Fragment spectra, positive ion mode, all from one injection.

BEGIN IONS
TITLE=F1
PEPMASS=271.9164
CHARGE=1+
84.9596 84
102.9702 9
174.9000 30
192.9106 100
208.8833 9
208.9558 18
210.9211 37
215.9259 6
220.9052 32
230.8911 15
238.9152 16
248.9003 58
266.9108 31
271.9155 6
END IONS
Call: Reads as inorganic or metal-containing ion. Observed at 12.2 min.

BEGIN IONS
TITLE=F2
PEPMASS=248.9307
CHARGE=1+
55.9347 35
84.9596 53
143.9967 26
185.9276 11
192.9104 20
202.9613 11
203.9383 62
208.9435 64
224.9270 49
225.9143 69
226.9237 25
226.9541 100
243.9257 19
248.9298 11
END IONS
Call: Reads as inorganic or metal-containing ion. Observed at 12.1 min.

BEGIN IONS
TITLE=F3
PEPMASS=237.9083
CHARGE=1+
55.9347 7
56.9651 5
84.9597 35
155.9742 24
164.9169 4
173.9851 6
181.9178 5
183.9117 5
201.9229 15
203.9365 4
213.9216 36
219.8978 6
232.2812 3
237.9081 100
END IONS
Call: Reads as inorganic or metal-containing ion. Observed at 12.3 min.

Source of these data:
Source given for the study: food fermentation metagenome
Acquired on: Q Exactive
Study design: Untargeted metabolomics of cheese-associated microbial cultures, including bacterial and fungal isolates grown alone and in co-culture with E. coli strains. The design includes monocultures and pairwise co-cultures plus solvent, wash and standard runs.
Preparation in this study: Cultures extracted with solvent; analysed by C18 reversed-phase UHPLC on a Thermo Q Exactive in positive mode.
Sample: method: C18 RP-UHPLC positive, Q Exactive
Project: cheese cultures - Jan 2018
Tags: cheese, bacteria, fungi, untargeted
